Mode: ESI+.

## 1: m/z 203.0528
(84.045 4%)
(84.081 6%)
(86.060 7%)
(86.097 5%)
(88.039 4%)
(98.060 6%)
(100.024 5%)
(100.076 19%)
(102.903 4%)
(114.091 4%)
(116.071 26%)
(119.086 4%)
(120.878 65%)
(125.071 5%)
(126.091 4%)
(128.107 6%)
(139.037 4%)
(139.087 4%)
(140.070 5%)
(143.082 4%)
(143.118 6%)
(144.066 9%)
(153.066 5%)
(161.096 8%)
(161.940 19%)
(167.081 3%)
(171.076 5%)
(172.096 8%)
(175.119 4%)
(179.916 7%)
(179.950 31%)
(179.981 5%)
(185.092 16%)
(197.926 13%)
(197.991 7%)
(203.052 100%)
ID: Ion formula probably C6H12NaO6+. The call may need more than this one scan. Some main peaks are unassigned, so the spectrum may be mixed. Elutes at 0.7 min.

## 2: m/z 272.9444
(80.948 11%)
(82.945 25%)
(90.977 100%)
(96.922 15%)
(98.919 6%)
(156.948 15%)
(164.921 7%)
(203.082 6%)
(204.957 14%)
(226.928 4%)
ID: Likely inorganic or metal-containing ion. (p = 0.80). Elutes at 0.6 min.

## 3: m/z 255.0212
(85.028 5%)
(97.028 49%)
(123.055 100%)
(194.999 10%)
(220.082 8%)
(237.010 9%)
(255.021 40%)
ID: Losses from the precursor: C2H4O2 to 194.999. Formula: undetermined. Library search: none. Elutes at 0.7 min.

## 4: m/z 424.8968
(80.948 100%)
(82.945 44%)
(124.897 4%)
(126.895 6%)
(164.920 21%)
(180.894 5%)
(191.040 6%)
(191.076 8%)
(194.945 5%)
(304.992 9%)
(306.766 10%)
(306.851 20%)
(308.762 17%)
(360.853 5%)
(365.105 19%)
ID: Likely inorganic or metal-containing ion. (p = 0.80). Elutes at 0.6 min.

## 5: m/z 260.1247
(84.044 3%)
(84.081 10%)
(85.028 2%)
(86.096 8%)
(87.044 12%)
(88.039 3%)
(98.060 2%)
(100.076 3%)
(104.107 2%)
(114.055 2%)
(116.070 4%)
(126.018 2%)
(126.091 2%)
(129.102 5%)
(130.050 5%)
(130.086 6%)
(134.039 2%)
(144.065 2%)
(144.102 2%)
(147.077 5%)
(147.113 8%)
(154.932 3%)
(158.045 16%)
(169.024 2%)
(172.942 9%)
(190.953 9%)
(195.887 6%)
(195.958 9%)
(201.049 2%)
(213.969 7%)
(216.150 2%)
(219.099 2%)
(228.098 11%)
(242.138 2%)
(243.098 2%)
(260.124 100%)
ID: Losses from the precursor: NH3 to 243.098, CH4O to 228.098. Small ions: 158.045 C6H8NO4+, 147.113 C6H15N2O2+, 147.077 C5H11N2O3+, 144.102 C7H14NO2+, 144.065 C6H10NO3+, 130.086 C6H12NO2+, 130.050 C5H8NO3+, 129.102 C6H13N2O+, 126.091 C7H12NO+, 116.070 C5H10NO2+, 114.055 C5H8NO2+, 104.107 C5H14NO+, 100.076 C5H10NO+, 98.060 C5H8NO+, 88.039 C3H6NO2+, 87.044 C4H7O2+, 86.096 C5H12N+, 85.028 C4H5O2+, 84.081 C5H10N+, 84.044 C4H6NO+. Possible markers: 86.096 (leucine or isoleucine immonium), 84.081 (lysine or pipecolate immonium), 84.044 (glutamate or glutamine fragment). Formula: undetermined. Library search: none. Elutes at 0.7 min.

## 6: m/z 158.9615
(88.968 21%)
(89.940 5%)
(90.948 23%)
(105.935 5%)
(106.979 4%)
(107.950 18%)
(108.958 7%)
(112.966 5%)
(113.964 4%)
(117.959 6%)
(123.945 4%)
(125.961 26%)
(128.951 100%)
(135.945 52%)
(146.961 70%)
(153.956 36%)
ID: Likely inorganic or metal-containing ion. (p = 0.80). Elutes at 0.5 min.

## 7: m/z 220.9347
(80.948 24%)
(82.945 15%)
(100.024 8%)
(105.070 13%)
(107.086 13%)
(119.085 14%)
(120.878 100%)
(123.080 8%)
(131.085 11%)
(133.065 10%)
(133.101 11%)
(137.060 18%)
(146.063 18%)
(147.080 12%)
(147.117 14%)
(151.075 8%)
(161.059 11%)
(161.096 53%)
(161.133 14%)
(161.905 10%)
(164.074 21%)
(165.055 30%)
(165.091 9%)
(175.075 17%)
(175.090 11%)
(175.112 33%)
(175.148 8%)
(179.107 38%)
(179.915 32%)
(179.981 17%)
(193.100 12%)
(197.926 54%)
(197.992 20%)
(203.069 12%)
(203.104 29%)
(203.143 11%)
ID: Likely inorganic or metal-containing ion. A better scan would help confirm this. (p = 0.78). Elutes at 0.6 min.

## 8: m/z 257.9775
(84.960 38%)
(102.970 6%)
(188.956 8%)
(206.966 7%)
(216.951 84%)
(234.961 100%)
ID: Likely inorganic or metal-containing ion. (p = 0.80). Elutes at 0.6 min.

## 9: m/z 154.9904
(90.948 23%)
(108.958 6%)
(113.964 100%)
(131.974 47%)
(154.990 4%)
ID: Likely inorganic or metal-containing ion. (p = 0.80). Elutes at 0.6 min.

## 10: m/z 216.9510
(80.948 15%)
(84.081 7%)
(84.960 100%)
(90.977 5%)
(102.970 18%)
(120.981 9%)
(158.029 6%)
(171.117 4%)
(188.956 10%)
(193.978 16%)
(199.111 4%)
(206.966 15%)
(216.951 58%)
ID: Likely inorganic or metal-containing ion. (p = 0.80). Elutes at 0.6 min.

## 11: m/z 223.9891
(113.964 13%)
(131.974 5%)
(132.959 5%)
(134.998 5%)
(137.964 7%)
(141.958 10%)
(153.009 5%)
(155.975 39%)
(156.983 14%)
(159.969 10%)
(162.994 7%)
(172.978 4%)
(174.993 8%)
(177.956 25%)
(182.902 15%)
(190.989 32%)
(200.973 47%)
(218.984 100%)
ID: Likely inorganic or metal-containing ion. (p = 0.80). Elutes at 0.6 min.

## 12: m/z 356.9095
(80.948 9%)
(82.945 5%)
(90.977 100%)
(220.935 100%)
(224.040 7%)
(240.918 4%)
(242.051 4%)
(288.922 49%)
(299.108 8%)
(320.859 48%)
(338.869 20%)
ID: Likely inorganic or metal-containing ion. (p = 0.80). Elutes at 0.6 min.

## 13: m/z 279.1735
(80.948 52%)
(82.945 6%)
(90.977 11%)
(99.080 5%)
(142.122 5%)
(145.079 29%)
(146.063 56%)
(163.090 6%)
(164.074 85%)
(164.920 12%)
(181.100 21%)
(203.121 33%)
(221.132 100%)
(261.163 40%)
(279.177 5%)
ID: Ion formula probably C12H27N2O3S+. (p = 0.77). Elutes at 0.6 min.
Peak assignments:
279.177 precursor
261.163 C12H25N2O2S+ loss of H2O
221.132 C9H21N2O2S+ loss of C3H6O
203.121 C9H19N2OS+ loss of C3H8O2
181.100 C6H17N2O2S+ loss of C6H10O
164.074 C6H14NO2S+
163.090 C6H15N2OS+
146.063 C6H12NOS+
145.079 C6H13N2S+
142.122 C8H16NO+
99.080 C6H11O+

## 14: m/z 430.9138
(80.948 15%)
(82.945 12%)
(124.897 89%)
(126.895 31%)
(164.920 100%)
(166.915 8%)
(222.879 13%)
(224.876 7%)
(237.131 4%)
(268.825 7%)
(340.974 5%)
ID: Likely inorganic or metal-containing ion. (p = 0.80). Elutes at 0.6 min.

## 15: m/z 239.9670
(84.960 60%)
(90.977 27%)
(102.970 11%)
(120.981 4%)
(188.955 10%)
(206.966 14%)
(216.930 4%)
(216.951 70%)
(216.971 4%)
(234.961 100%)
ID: Likely inorganic or metal-containing ion. (p = 0.80). Elutes at 0.6 min.

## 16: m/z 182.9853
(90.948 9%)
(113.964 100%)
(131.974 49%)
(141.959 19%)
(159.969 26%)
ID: Likely inorganic or metal-containing ion. (p = 0.80). Elutes at 0.5 min.

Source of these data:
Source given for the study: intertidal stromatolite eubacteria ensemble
Mass spectrometer: Q Exactive
Sample metadata: site: S8; material: pool water (dissolved organic matter); setting: stromatolite barrage pool; method: C18 reverse phase, positive ESI, Q Exactive
Project: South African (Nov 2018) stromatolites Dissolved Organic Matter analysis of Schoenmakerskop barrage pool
